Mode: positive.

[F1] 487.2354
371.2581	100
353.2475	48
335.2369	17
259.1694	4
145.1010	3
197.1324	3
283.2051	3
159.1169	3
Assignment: Ion formula probably C24H39O8S+. Elutes at 5.2 min.

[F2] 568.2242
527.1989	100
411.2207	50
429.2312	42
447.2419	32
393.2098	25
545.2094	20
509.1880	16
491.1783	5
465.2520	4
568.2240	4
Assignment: Tentative formulas, best first: C34H35NO5P+ (87% of fragment height). Elutes at 5.2 min.

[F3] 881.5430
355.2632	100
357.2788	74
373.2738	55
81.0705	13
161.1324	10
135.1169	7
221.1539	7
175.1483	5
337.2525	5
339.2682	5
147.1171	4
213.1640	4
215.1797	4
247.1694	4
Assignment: Small ions: 161.1324 C12H17+, 135.1169 C10H15+, 81.0705 C6H9+. Elutes at 5.2 min.

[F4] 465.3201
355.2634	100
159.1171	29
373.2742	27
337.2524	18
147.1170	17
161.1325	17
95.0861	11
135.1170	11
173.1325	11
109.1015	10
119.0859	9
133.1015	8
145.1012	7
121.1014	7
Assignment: Ion C27H45O6+, likely [M+H]+ of C27H44O6; structure open. Class: Steroids and steroid derivatives. (p = 0.76). Elutes at 5.3 min.
Peak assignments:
373.2742 C24H37O3+ (C3H8O3 lost)
355.2634 C24H35O2+ (C3H10O4 lost)
337.2524 C24H33O+ (C3H12O5 lost)
173.1325 C13H17+
161.1325 C12H17+
159.1171 C12H15+
147.1170 C11H15+
145.1012 C11H13+
135.1170 C10H15+
133.1015 C10H13+
119.0859 C9H11+
109.1015 C8H13+
95.0861 C7H11+

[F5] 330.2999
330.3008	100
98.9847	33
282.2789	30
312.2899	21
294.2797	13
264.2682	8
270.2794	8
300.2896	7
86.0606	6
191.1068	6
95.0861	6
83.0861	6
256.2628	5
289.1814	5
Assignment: Ion formula C19H40NO3+; adduct and structure open. (p = 0.95). Elutes at 5.4 min.
Peak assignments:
330.3008 precursor
312.2899 C19H38NO2+ (H2O lost)
300.2896 C18H38NO2+ (CH2O lost)
294.2797 C19H36NO+ (2 H2O lost)
282.2789 C18H36NO+ (CH4O2 lost)
270.2794 C17H36NO+ (C2H4O2 lost)
264.2682 C18H34N+ (CH6O3 lost)
95.0861 C7H11+
86.0606 C4H8NO+
83.0861 C6H11+
Possible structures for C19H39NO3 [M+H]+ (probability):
Penaresidin A, CCC(C)C(O)CCCCCCCCCCC1NC(CO)C1O (0.10)
Penaresidin B, CC(C)CC(O)CCCCCCCCCCC1NC(CO)C1O (0.04)
not listed (0.86)

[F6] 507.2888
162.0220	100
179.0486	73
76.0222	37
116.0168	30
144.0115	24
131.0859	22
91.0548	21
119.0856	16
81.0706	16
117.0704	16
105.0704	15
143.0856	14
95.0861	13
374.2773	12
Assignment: Small ions: 143.0856 C11H11+, 131.0859 C10H11+, 119.0856 C9H11+, 117.0704 C9H9+, 105.0704 C8H9+, 95.0861 C7H11+, 91.0548 C7H7+. Possible markers: 91.0548 (benzyl or tropylium). Elutes at 5.4 min.

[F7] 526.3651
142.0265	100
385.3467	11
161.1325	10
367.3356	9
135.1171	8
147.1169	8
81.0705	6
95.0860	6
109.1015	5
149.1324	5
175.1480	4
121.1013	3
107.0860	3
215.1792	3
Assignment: Tentative formulas, best first: C29H53NO5P+ (100% of fragment height). Precursor loses C2H8NO4P to 385.3467. Small ions: 161.1325 C12H17+, 149.1324 C11H17+, 147.1169 C11H15+, 135.1171 C10H15+, 109.1015 C8H13+, 95.0860 C7H11+, 81.0705 C6H9+. Elutes at 5.4 min.

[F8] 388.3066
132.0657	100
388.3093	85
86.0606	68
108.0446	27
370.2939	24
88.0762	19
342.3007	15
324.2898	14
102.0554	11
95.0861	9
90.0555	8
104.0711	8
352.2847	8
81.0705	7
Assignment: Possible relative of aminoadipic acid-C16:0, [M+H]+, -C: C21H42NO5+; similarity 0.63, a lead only. Tentative formulas, best first: C21H42NO5+ (93% of fragment height). The first would be C21H41NO5 as [M+H]+. Under C21H42NO5+: fragments: 352.2847 C21H38NO3+, 342.3007 C20H40NO3+, 324.2898 C20H38NO2+, 132.0657 C5H10NO3+, 108.0446 C6H6NO+, 104.0711 C4H10NO2+, 102.0554 C4H8NO2+, 95.0861 C7H11+, 90.0555 C3H8NO2+, 88.0762 C4H10NO+, 86.0606 C4H8NO+, 81.0705 C6H9+. Elutes at 5.4 min.

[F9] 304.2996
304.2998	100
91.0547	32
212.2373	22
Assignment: Benzododecinium, CCCCCCCCCCCC[N+](C)(C)Cc1ccccc1 or a close isomer (C21H38N, [M]+). Class: Benzene and substituted derivatives. (p = 0.97). Elutes at 5.4 min.
Peak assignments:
304.2998 precursor
212.2373 C14H30N+ (C7H8 lost)
91.0547 C7H7+
Possible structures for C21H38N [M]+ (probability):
Benzododecinium, CCCCCCCCCCCC[N+](C)(C)Cc1ccccc1 (0.97)
not listed (0.03)

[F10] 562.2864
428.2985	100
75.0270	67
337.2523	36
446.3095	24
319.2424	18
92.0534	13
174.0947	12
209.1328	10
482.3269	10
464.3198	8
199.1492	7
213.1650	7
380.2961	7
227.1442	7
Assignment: Ion C27H48NO7S2+, likely [M+H]+ of C27H47NO7S2; structure open. Class: Steroids and steroid derivatives. (p = 0.87). Elutes at 5.4 min.
Peak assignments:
464.3198 C27H46NO3S+ (H2O4S lost)
380.2961 C26H38NO+ (CH10O6S2 lost)
337.2523 C24H33O+
319.2424 C24H31+
227.1442 C16H19O+
213.1650 C16H21+
209.1328 C16H17+
199.1492 C15H19+
174.0947 C8H16NOS+
92.0534 C3H10NS+
75.0270 C3H7S+
Possible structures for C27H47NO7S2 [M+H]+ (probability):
CSCCNC(=O)CCC(C)C1CCC2C3C(O)CC4CC(OS(=O)(=O)O)CCC4(C)C3CC(O)C12C (in silico) (0.15)
CSCCNC(=O)CCC(C)C1CCC2C3C(OS(=O)(=O)O)CC4CC(O)CCC4(C)C3CC(O)C12C (in silico) (0.04)
not listed (0.81)

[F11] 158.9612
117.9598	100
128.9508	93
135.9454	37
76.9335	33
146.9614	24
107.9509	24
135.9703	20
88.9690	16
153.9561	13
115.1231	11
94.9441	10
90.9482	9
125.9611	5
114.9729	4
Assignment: Reads as inorganic or metal-containing ion. (p = 0.80). Elutes at 5.4 min.

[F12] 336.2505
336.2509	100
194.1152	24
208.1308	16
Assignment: Ion C18H35NNaO3+, likely [M+Na]+ of C18H35NO3; structure open. Class: Carboxylic acids and derivatives. This scan alone may not settle the call. (p = 0.72). Elutes at 5.4 min.
Peak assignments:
336.2509 precursor
208.1308 C10H19NNaO2+ (C8H16O lost)
194.1152 C9H17NNaO2+ (C9H18O lost)
Possible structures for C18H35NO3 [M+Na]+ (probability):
N-palmitoylglycine, CCCCCCCCCCCCCCCC(=O)NCC(=O)O (0.16)
9-(nonanoylamino)nonanoic Acid, CCCCCCCCC(=O)NCCCCCCCCC(=O)O (0.04)
not listed (0.80)

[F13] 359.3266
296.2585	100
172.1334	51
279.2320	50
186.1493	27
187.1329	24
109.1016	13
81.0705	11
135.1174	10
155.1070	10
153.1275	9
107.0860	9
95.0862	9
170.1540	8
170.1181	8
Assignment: Ion formula probably C20H43N2O3+. The call may need more than this one scan. (p = 0.65). Elutes at 5.5 min.
Peak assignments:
296.2585 C18H34NO2+ (C2H9NO lost)
187.1329 C10H19O3+ (C10H24N2 lost)
186.1493 C10H20NO2+ (C10H23NO lost)
172.1334 C9H18NO2+ (C11H25NO lost)
170.1540 C10H20NO+ (C10H23NO2 lost)
170.1181 C9H16NO2+ (C11H27NO lost)
155.1070 C9H15O2+
153.1275 C10H17O+
135.1174 C10H15+
109.1016 C8H13+
107.0860 C8H11+
95.0862 C7H11+
81.0705 C6H9+

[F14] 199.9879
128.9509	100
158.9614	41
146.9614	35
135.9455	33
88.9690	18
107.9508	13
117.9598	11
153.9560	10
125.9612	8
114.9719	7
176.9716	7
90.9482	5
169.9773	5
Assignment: Reads as inorganic or metal-containing ion. (p = 0.80). Elutes at 5.5 min.

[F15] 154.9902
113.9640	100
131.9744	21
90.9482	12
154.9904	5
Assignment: Reads as inorganic or metal-containing ion. (p = 0.80). Elutes at 5.5 min.

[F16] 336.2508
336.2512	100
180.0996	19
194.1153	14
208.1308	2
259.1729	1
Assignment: Ion formula C18H35NNaO3+; adduct and structure open. This scan alone may not settle the call. (p = 0.90). Elutes at 5.5 min.
Peak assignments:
336.2512 precursor
208.1308 C10H19NNaO2+ (C8H16O lost)
194.1153 C9H17NNaO2+ (C9H18O lost)
180.0996 C8H15NNaO2+ (C10H20O lost)
Possible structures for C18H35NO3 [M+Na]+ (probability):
N-palmitoylglycine, CCCCCCCCCCCCCCCC(=O)NCC(=O)O (0.22)
not listed (0.78)

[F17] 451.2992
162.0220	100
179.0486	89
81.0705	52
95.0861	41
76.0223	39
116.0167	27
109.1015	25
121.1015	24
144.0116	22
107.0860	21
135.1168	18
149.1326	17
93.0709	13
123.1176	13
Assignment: Ion C25H43N2O3S+, likely [M+H]+ of C25H42N2O3S; structure open. Class: Carboxylic acids and derivatives. (p = 0.77). Elutes at 5.5 min.
Peak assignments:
162.0220 C5H8NO3S+
149.1326 C11H17+
144.0116 C5H6NO2S+
135.1168 C10H15+
123.1176 C9H15+
116.0167 C4H6NOS+
109.1015 C8H13+
107.0860 C8H11+
95.0861 C7H11+
93.0709 C7H9+
81.0705 C6H9+
76.0223 C2H6NS+
Possible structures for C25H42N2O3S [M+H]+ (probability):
S-[(2E,6E,10E)-geranylgeranyl]-cysteinylglycine, CC(C)=CCCC(C)=CCCC(C)=CCCC(C)=CCSCC(N)C(=O)NCC(=O)O (0.47)
not listed (0.53)

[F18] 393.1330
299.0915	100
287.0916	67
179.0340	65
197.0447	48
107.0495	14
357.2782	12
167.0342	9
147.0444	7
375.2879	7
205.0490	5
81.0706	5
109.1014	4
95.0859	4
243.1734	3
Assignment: [M+H]+ of C23H20O6; a weak lead is methylphelligrin A, COc1cc2c(c(O)c1Cc1ccccc1O)C(=O)CC(c1ccc(O)cc1)O2 or something close to it. Class: Diarylheptanoids. (p = 0.52). Elutes at 5.7 min.
Peak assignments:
299.0915 C17H15O5+ (C6H6O lost)
287.0916 C16H15O5+ (C7H6O lost)
205.0490 C11H9O4+ (C12H12O2 lost)
197.0447 C9H9O5+ (C14H12O lost)
179.0340 C9H7O4+
167.0342 C8H7O4+
147.0444 C9H7O2+
109.1014 C8H13+
107.0495 C7H7O+
81.0706 C6H9+
Possible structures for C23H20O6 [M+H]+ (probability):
COc1cc(O)c(Cc2ccccc2O)c(O)c1C(=O)C=Cc1ccc(O)cc1 (0.17)
methylphelligrin A, COc1cc2c(c(O)c1Cc1ccccc1O)C(=O)CC(c1ccc(O)cc1)O2 (0.14)
Methylphelligrin B, COc1cc(O)c2c(c1Cc1ccccc1O)OC(c1ccc(O)cc1)CC2=O (0.11)
COc1cc(O)c(Cc2ccccc2O)c2c1C(=O)CC(c1ccc(O)cc1)O2 (in silico) (0.10)
not listed (0.48)

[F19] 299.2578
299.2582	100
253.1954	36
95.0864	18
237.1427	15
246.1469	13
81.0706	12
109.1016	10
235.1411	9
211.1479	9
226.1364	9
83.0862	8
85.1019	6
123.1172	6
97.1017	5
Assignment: Ion formula C18H35O3+; adduct and structure open. This scan alone may not settle the call. Elutes at 5.7 min.

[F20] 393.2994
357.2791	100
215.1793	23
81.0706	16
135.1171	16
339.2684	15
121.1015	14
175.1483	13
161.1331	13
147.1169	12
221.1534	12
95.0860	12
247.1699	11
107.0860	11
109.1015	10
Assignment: [M+H]+ of C24H40O4; probably Deoxycholic acid, CC(CCC(=O)O)C1CCC2C3CCC4CC(O)CCC4(C)C3CC(O)C12C or a near isomer. (p = 0.70). Elutes at 5.7 min.
Peak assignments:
357.2791 C24H37O2+ (2 H2O lost)
339.2684 C24H35O+ (3 H2O lost)
247.1699 C16H23O2+ (C8H18O2 lost)
221.1534 C14H21O2+ (C10H20O2 lost)
215.1793 C16H23+ (C8H18O4 lost)
175.1483 C13H19+
161.1331 C12H17+
147.1169 C11H15+
135.1171 C10H15+
109.1015 C8H13+
107.0860 C8H11+
95.0860 C7H11+
81.0706 C6H9+
Possible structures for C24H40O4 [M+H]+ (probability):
Deoxycholic acid, CC(CCC(=O)O)C1CCC2C3CCC4CC(O)CCC4(C)C3CC(O)C12C (0.38)
Hyodeoxycholic acid, CC(CCC(=O)O)C1CCC2C3CC(O)C4CC(O)CCC4(C)C3CCC12C (0.11)
ChenoDeoxyCholic acid, CC(CCC(=O)O)C1CCC2C3C(O)CC4CC(O)CCC4(C)C3CCC12C (0.11)
CC(CCC(=O)O)C1CCC2C3CCC4CC(O)CCC4(C)C3C(O)CC12C (0.04)
not listed (0.36)

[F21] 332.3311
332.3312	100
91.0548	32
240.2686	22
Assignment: Benzyl-dimethyl-tetradecylammonium, CCCCCCCCCCCCCC[N+](C)(C)Cc1ccccc1 or a close isomer (C23H42N, [M]+). Class: Benzene and substituted derivatives. (p = 0.97). Elutes at 5.8 min.
Peak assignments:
332.3312 precursor
240.2686 C16H34N+ (C7H8 lost)
91.0548 C7H7+
Possible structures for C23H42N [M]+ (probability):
Benzyl-dimethyl-tetradecylammonium, CCCCCCCCCCCCCC[N+](C)(C)Cc1ccccc1 (0.97)
not listed (0.03)

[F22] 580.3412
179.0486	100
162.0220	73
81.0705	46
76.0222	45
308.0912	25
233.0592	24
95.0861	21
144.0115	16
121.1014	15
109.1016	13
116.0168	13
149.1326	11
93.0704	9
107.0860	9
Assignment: Ion formula probably C30H50N3O6S+. (p = 0.89). Elutes at 5.8 min.
Peak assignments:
308.0912 C10H18N3O6S+
162.0220 C5H8NO3S+
149.1326 C11H17+
144.0115 C5H6NO2S+
116.0168 C4H6NOS+
109.1016 C8H13+
107.0860 C8H11+
95.0861 C7H11+
93.0704 C7H9+
81.0705 C6H9+
76.0222 C2H6NS+

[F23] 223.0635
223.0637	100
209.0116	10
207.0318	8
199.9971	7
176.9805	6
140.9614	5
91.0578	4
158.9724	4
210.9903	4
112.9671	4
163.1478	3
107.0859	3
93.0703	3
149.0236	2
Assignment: Small ions: 107.0859 C8H11+, 93.0703 C7H9+. Elutes at 5.8 min.

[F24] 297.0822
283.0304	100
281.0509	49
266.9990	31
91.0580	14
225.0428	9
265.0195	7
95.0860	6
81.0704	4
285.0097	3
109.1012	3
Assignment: Probably not a sample metabolite as such: iron adduct ion, FeC10H25O4S+. (p = 0.68). Elutes at 5.8 min.

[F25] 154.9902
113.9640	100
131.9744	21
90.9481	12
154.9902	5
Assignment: Reads as inorganic or metal-containing ion. (p = 0.80). Elutes at 5.9 min.

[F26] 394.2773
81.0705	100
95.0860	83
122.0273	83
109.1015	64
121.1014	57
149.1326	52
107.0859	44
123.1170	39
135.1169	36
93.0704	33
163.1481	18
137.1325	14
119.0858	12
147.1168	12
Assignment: [M+H]+ of C23H39NO2S; best candidate, uncertain: S-geranylgeranyl-cysteine, CC(C)=CCCC(C)=CCCC(C)=CCCC(C)=CCSCC(N)C(=O)O. Class: Prenol lipids. (p = 0.59). Elutes at 5.9 min.
Peak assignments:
163.1481 C12H19+
149.1326 C11H17+
147.1168 C11H15+
137.1325 C10H17+
135.1169 C10H15+
123.1170 C9H15+
122.0273 C3H8NO2S+
119.0858 C9H11+
109.1015 C8H13+
107.0859 C8H11+
95.0860 C7H11+
93.0704 C7H9+
81.0705 C6H9+
Possible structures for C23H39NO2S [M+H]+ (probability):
S-geranylgeranyl-cysteine, CC(C)=CCCC(C)=CCCC(C)=CCCC(C)=CCSCC(N)C(=O)O (0.59)
CC(C)=CCCC(C)=CCC(C=C(C)CCC=C(C)C)SCC(N)C(=O)O (0.06)
CC(C)=CCCC(C)=CCCC(C)=CCCC(C)=CCNC(CS)C(=O)O (0.05)
CC(C)=CCCC(C)=CCCC(C)=CCCC(C)=CCOC(=O)C(N)CS (0.03)
not listed (0.27)

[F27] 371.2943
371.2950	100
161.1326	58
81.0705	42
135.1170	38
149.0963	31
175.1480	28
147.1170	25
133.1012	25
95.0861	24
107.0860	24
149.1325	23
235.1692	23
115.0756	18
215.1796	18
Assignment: [M+H-2H2O]+ of C25H42O4; probably Methyl Deoxycholate, COC(=O)CCC(C)C1CCC2C3CCC4CC(O)CCC4(C)C3CC(O)C12C or a near isomer. Class: Steroids and steroid derivatives. (p = 0.83). Elutes at 5.9 min.
Peak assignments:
371.2950 precursor
235.1692 C15H23O2+ (C10H16 lost)
215.1796 C16H23+ (C9H16O2 lost)
175.1480 C13H19+ (C12H20O2 lost)
161.1326 C12H17+
149.1325 C11H17+
149.0963 C10H13O+
147.1170 C11H15+
135.1170 C10H15+
133.1012 C10H13+
115.0756 C6H11O2+
107.0860 C8H11+
95.0861 C7H11+
81.0705 C6H9+
Possible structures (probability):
Methyl Deoxycholate, COC(=O)CCC(C)C1CCC2C3CCC4CC(O)CCC4(C)C3CC(O)C12C as [M+H-2H2O]+ (0.48)
COC(=O)CCC(C)C1CCC2C3C(O)CC4CC(O)CCC4(C)C3CCC12C as [M+H-2H2O]+ (0.06)
COC(=O)CCC(C)C1CCC2C3CCC4C=CCCC4(C)C3CC(O)C12C as [M+H-H2O]+ (0.05)
COC(=O)CCC(C)C1CCC2C3CCC4CC(O)CCC4(C)C3C(O)CC12C as [M+H-2H2O]+ (0.05)
CC(CCC(=O)O)C1(C)CCC2C3C(O)CC4CC(O)CCC4(C)C3CCC21C as [M+H-2H2O]+ (0.03)
not listed (0.33)

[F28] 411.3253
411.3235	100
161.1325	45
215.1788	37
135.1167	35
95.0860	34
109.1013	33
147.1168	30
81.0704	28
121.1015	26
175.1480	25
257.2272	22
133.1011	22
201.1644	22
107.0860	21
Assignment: Small ions: 161.1325 C12H17+, 147.1168 C11H15+, 135.1167 C10H15+, 133.1011 C10H13+, 109.1013 C8H13+, 107.0860 C8H11+, 95.0860 C7H11+, 81.0704 C6H9+. Elutes at 5.9 min.

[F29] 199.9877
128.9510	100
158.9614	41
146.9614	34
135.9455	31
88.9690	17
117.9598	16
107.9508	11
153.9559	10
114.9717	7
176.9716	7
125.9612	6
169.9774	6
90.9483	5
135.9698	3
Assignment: Reads as inorganic or metal-containing ion. (p = 0.80). Elutes at 6.0 min.

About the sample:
Sample origin: Mus musculus
Acquired on: Q Exactive
Study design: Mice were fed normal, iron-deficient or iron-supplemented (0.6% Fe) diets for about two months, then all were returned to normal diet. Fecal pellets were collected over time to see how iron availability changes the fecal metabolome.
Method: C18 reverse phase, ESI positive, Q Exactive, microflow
Time: day 68
Treatment: iron-deficient diet
Material: feces
Extract: methanol-water (4:1)
Health: healthy
Dataset: 09182020 Mouse diet study microflow
